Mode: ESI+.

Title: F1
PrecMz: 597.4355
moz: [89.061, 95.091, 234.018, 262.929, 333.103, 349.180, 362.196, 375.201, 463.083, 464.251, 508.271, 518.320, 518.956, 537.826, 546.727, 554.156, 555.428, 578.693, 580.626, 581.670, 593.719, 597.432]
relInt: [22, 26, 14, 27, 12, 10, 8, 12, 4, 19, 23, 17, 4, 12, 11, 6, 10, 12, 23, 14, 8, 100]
Mass differences fit C2H2O to 555.428. Low-mass fragments fit 89.061 C4H9O2+. No confident formula. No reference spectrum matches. It comes off at 8.3 min.

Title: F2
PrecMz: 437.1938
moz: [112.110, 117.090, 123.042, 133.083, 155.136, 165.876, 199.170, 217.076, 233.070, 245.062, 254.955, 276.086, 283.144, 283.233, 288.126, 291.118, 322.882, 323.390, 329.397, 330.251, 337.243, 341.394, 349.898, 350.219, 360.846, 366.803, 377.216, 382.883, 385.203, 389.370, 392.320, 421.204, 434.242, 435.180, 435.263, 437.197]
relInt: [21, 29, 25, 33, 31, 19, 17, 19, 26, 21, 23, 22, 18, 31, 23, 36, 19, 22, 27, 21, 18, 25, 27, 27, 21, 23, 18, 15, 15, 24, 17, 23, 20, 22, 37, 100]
Ion formula probably C24H30NaO6+. This ion alone may not settle the call. Some main peaks are unassigned, so the spectrum may be mixed. It comes off at 5.3 min.

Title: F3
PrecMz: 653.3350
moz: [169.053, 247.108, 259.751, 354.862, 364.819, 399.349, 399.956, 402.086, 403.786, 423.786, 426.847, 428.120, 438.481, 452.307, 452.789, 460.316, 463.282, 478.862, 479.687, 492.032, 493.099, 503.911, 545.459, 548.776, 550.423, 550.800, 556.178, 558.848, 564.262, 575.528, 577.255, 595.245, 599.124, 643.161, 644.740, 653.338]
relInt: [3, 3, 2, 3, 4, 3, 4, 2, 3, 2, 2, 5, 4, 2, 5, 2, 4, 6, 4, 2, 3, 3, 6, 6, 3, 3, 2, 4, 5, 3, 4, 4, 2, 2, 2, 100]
Ion formula probably C28H54NaO15+. This ion alone may not settle the call. It comes off at 2.9 min.

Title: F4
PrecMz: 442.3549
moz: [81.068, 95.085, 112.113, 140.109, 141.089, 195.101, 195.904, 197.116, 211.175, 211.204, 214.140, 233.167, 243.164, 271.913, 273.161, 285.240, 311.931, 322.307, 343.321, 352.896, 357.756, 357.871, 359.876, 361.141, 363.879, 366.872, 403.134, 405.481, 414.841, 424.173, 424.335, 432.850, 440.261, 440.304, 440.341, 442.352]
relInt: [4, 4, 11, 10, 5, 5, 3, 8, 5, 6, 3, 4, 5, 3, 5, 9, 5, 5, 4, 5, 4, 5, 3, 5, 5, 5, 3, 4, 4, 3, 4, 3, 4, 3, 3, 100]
Low-mass fragments fit 112.113 C7H14N+. No confident formula. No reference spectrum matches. It comes off at 5.6 min.

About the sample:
Sample origin: Homo sapiens
Instrument: maXis
Clinical group: healthy
Extract: ethanol-water 1:1
Method: C18 reverse phase, ESI positive, maXis
Material: facial skin swab
Project: Shiseido skin samples
Keywords: skin, beauty products
Repository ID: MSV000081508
